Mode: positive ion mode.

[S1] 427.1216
72.0815[5]; 145.0286[22] (C9H5O2+); 167.1181[5]; 177.0548[100] (C10H9O3+); 237.0282[9];
248.1282[4]; 265.1429[8] (C15H21O4+); 343.1652[19]; 409.1978[6]; 427.1205[43] (C17H24NaO11+ precursor)
Call: C17H24NaO11+; most likely C17H24O11 as [M+Na]+. No structure assigned. A better scan would help confirm this. tR 50 s.

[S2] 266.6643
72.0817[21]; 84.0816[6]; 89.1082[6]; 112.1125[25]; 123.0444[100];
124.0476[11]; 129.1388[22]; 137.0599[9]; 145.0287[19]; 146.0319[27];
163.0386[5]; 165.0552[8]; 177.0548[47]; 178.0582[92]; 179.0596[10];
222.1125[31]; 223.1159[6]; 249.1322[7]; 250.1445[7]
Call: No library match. No confident formula. tR 50 s.

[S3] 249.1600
55.0186[5] (C3H3O+); 55.0551[6] (C4H7+); 61.0117[12]; 70.0661[37] (C4H8N+); 72.0816[100] (C4H10N+);
91.0548[12] (C7H7+); 98.0605[12] (C5H8NO+); 99.0264[7]; 105.0705[5] (C8H9+); 115.0394[5];
115.0545[14] (C9H7+); 117.0704[10] (C9H9+); 124.0698[4]; 132.0806[5] (C9H10N+); 134.0966[4] (C9H12N+);
144.0817[8] (C10H10N+); 145.0317[8]; 148.0755[6] (C9H10NO+); 160.0753[30] (C10H10NO+ (C4H11NO lost)); 162.0919[6] (C10H12NO+ (C4H9NO lost));
170.0959[5] (C12H12N+ (C2H9NO2 lost)); 214.1227[17] (C14H16NO+ (H2O + NH3 lost)); 231.1496[19] (C14H19N2O+ (H2O lost)); 232.1327[16] (C14H18NO2+ (NH3 lost)); 249.1591[18] (C14H21N2O2+ precursor)
Call: C14H21N2O2+; most likely C14H20N2O2 as [M+H]+. No structure assigned. tR 57 s.

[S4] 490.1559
145.0285[29] (C9H5O2+); 177.0547[100] (C10H9O3+); 222.1126[15] (C12H16NO3+); 472.2441[6]
Call: C20H28NO13+; most likely C20H24O13 as [M+NH4]+. No structure assigned. tR 57 s.
Candidates for C20H24O13 [M+NH4]+, with the chance of each: 0.13 COc1cc(C=CC(=O)OCC2OC(OC(CC(=O)O)C(=O)O)C(O)C(O)C2O)ccc1O (in silico); 0.03 COc1cc(C=CC(=O)OCC2OC(OC(C)(C(=O)O)C(=O)O)C(O)C(O)C2O)ccc1O (in silico); 0.84 other

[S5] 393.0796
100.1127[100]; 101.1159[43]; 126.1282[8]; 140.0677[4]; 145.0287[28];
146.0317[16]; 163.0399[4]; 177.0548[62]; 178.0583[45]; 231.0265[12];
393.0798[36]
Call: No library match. No confident formula. Precursor loses C6H10O5 to 231.0265. Fragments with one fitting formula: 126.1282 C8H16N+, 100.1127 C6H14N+. tR 60 s.

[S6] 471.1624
70.0660[9] (C4H8N+); 72.0814[9] (C4H10N+); 91.0549[7] (C7H7+); 98.0606[7] (C5H8NO+); 113.0714[8] (C5H9N2O+);
125.0476[8]; 126.0554[7] (C6H8NO2+); 134.0602[30] (C8H8NO+); 136.0391[8] (C7H6NO2+); 136.0758[12] (C8H10NO+);
145.0285[43] (C9H5O2+); 155.1178[12] (C8H15N2O+); 163.0392[21] (C9H7O3+); 177.0538[100]; 177.0667[21] (C9H9N2O2+);
178.0501[16] (C9H8NO3+); 179.0817[32] (C9H11N2O2+); 198.1238[7]; 206.0440[7]; 211.0714[8] (C9H11N2O4+);
220.0969[10] (C12H14NO3+); 221.1006[10]; 223.0706[21]; 224.0559[13] (C10H10NO5+); 241.0826[22] (C10H13N2O5+);
417.1292[10] (C20H21N2O8+ (3 H2O lost)); 435.1401[43] (C20H23N2O9+ (2 H2O lost)); 453.1509[8] (C20H25N2O10+ (H2O lost))
Call: C20H27N2O11+; most likely C20H26N2O11 as [M+H]+. No structure assigned. tR 61 s.

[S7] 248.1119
69.0704[46] (C5H9+); 86.0967[80] (C5H12N+); 89.0235[7] (C3H5O3+); 95.0854[5] (C7H11+); 98.0237[21] (C4H4NO2+);
110.0237[12] (C5H4NO2+); 116.0340[60] (C4H6NO3+); 128.0346[4] (C5H6NO3+); 134.0442[41] (C4H8NO4+); 138.0901[6];
156.1008[5]; 166.0858[32] (C9H12NO2+ (CH6O4 lost)); 184.0962[58] (C9H14NO3+ (CH2O2 + H2O lost)); 202.1066[100]; 224.9256[5];
230.1015[11]; 248.1118[4] (C10H18NO6+ precursor)
Call: C10H18NO6+; most likely C10H17NO6 as [M+H]+. No structure assigned. Class: Carboxylic acids and derivatives. tR 69 s.
Candidates for C10H17NO6 [M+H]+, with the chance of each: 0.16 CCC(C)C(NC(=O)C(O)CC(=O)O)C(=O)O (in silico); 0.05 CCC(C)C(NC(=O)CC(O)C(=O)O)C(=O)O; 0.79 other

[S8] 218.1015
69.0704[30] (C5H9+); 86.0967[28] (C5H12N+); 87.0079[4] (C3H3O3+); 104.0342[49] (C3H6NO3+); 112.0755[7] (C6H10NO+);
116.0342[11] (C4H6NO3+); 130.0858[4] (C6H12NO2+ (C3H4O3 lost)); 154.0856[12]; 172.0961[100]
Call: C9H16NO5+; most likely C9H15NO5 as [M+H]+. No structure assigned. Class: Carboxylic acids and derivatives. tR 69 s.
Candidates for C9H15NO5 [M+H]+, with the chance of each: 0.19 2-[(2-carboxyacetyl)amino]-3-methylpentanoic acid, CCC(C)C(NC(=O)CC(=O)O)C(=O)O (in silico); 0.81 other

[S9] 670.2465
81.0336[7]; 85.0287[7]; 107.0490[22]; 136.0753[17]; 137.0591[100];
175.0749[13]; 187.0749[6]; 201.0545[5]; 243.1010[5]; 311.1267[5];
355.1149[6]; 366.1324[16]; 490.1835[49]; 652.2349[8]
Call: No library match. Formula candidates: C29H40N3O15+, score 0.09. Precursor loses C6H12O6 to 490.1835. Fragments with one fitting formula: 85.0287 C4H5O2+, 81.0336 C5H5O+. tR 72 s.

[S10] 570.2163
91.0546[7] (C7H7+); 105.0699[8] (C8H9+); 119.0489[16] (C8H7O+); 133.0643[10] (C9H9O+); 137.0592[100] (C8H9O2+);
147.0435[19] (C9H7O2+); 149.0589[9]; 150.0672[6]; 151.0745[10]; 161.0590[25];
162.0670[42] (C10H10O2+•); 163.0747[7] (C10H11O2+); 173.0593[6] (C11H9O2+); 177.0539[8]; 179.0690[12];
193.0484[7]; 201.0541[7] (C12H9O3+); 204.0411[5]; 207.0638[9]; 219.0641[27];
231.0644[5]; 249.0746[7]; 307.0943[7]; 323.0900[19]; 325.1053[13];
343.1154[16]; 355.1160[20]; 373.1258[7]
Call: Best ion formula, uncertain: C26H36NO13+. A better scan would help confirm this. tR 73 s.

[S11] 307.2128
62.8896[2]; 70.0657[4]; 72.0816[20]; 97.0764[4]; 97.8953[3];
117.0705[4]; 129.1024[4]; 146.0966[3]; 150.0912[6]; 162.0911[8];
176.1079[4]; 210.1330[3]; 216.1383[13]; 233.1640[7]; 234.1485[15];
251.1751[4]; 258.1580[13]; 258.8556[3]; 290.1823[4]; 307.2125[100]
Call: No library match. No confident formula. Fragments with one fitting formula: 146.0966 C10H12N+, 129.1024 C6H13N2O+, 97.0764 C5H9N2+, 72.0816 C4H10N+, 70.0657 C4H8N+. Commonly read as 70.0657 (proline immonium), though other structures fit. tR 79 s.

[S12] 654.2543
81.0342[7] (C5H5O+); 121.0647[27] (C8H9O+); 137.0597[100] (C8H9O2+); 142.9006[5]; 164.0704[11] (C9H10NO2+);
175.0753[35] (C11H11O2+); 187.0752[15] (C12H11O2+); 205.0863[6] (C12H13O3+); 219.0808[6] (C16H11O+); 247.0759[10] (C17H11O2+);
251.1079[7] (C17H15O2+); 279.1010[23] (C18H15O3+); 279.8757[5]; 311.1267[32]; 341.7974[6];
401.6730[5]; 492.2023[40] (C28H30NO7+); 654.2569[9] (C34H40NO12+ precursor)
Call: Best ion formula, uncertain: C34H40NO12+. tR 82 s.

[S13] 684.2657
81.0341[46] (C5H5O+); 107.0496[7] (C7H7O+); 116.8673[5]; 117.0696[8] (C9H9+); 121.0649[46] (C8H9O+);
137.0594[28] (C8H9O2+); 145.0649[8] (C10H9O+); 160.0524[9]; 161.0594[15] (C10H9O2+); 167.0702[100] (C9H11O3+);
173.0597[21] (C11H9O2+); 175.0753[56] (C11H11O2+); 177.0538[8]; 187.0751[43] (C12H11O2+); 201.0537[7];
205.0871[12] (C12H13O3+); 217.0851[6]; 218.0839[5]; 235.0966[24] (C13H15O4+); 240.9429[5];
277.0859[8] (C18H13O3+); 289.1071[12] (C16H17O5+); 309.1116[9] (C19H17O4+); 326.0788[7]; 341.1364[11];
351.0852[9]; 522.2118[100] (C29H32NO8+); 684.2604[29] (C35H42NO13+ precursor)
Call: C35H42NO13+; most likely C35H41NO13 as [M+H]+. No structure assigned. tR 89 s.

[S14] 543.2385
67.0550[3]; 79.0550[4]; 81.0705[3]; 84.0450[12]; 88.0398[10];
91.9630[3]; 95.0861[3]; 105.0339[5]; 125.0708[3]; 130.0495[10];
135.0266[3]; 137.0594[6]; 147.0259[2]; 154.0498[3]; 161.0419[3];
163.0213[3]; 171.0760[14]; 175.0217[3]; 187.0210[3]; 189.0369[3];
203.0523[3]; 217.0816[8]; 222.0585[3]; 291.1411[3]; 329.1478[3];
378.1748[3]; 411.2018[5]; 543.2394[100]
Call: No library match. No confident formula. Fragments with one fitting formula: 171.0760 C7H11N2O3+, 130.0495 C5H8NO3+, 95.0861 C7H11+, 88.0398 C3H6NO2+, 84.0450 C4H6NO+, 81.0705 C6H9+, 79.0550 C6H7+, 67.0550 C5H7+. Commonly read as 84.0450 (glutamate or glutamine fragment), though other structures fit. tR 93 s.

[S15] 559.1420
63.9210[2]; 85.0289[2] (C4H5O2+); 161.0961[15] (C11H13O+); 217.1589[8] (C15H21O+); 221.0424[3] (C9H10NaO5+);
235.1691[2] (C15H23O2+); 298.2969[2]; 361.0884[16]; 365.1776[2]; 502.0747[2] (C21H19NaO13+•);
559.1422[100] (C25H28NaO13+ precursor)
Call: C25H28NaO13+; most likely C25H28O13 as [M+Na]+. No structure assigned. tR 97 s.
Candidates for C25H28O13 [M+Na]+, with the chance of each: 0.08 COc1cc(C=CC(=O)OCC2OC(Oc3c(OC)cc(C(=O)O)cc3OC)C(O)C(O)C2O)ccc1O (in silico); 0.07 COc1cc(C(=O)OCC2OC3c4c(cc(OC)c(OC)c4OC)C(=O)OC3C(O)C2O)cc(OC)c1O; 0.07 COc1cc(C(=O)OCC2OC(Oc3ccc(O)c4c3C(O)CCC4=O)C(O)C(O)C2O)cc(OC)c1O; 0.78 other

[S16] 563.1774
103.1015[5]; 117.0337[6] (C8H5O+); 119.0498[19] (C8H7O+); 145.0289[29] (C9H5O2+); 147.0444[18] (C9H7O2+);
175.0391[39] (C10H7O3+); 177.0549[51] (C10H9O3+); 179.0706[7] (C10H11O3+); 192.0785[22] (C11H12O3+•); 207.0655[100] (C11H11O4+);
256.0781[5]; 371.1116[11] (C20H19O7+)
Call: C27H31O13+; most likely C27H30O13 as [M+H]+. No structure assigned. tR 110 s.

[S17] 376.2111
56.0504[10] (C3H6N+); 74.0608[29] (C3H8NO+); 107.0496[10] (C7H7O+); 135.0806[100] (C9H11O+); 173.0966[14] (C12H13O+);
209.1174[36] (C12H17O3+ (piece *C(C)(C)c1ccc(OCC(O)CO)cc1)); 376.2119[76] (C21H30NO5+ precursor)
Call: [M+H]+ of C21H29NO5, probably CC(C)(c1ccc(OCC(O)CN)cc1)c1ccc(OCC(O)CO)cc1. Class: Benzene and substituted derivatives. tR 115 s.
Candidates for C21H29NO5 [M+H]+, with the chance of each: 0.82 CC(C)(c1ccc(OCC(O)CN)cc1)c1ccc(OCC(O)CO)cc1; 0.18 other

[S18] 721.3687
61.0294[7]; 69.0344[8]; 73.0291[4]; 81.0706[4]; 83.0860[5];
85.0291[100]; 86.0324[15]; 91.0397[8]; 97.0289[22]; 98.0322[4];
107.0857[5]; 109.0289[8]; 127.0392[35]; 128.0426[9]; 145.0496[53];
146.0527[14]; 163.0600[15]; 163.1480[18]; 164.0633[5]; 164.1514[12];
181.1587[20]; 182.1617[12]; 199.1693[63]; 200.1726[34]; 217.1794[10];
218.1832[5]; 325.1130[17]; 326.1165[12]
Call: C30H58NO18+; most likely C30H54O18 as [M+NH4]+. No structure assigned. What was isolated is the M+1 isotope of that ion. tR 117 s.

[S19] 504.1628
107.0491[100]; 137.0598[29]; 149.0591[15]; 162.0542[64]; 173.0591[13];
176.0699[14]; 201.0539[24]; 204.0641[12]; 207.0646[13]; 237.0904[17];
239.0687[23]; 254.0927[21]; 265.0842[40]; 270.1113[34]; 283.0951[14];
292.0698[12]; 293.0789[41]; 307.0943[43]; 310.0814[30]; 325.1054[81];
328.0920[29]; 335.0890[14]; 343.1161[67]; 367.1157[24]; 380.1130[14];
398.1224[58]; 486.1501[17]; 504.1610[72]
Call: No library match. Formula candidates: C24H30N3O5S2+, score 0.12. tR 122 s.

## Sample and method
Species: Solanum tuberosum
Instrument: Orbitrap
Material: tuber skin (periderm)
Extract: methanol with 1% acetic acid
Accession: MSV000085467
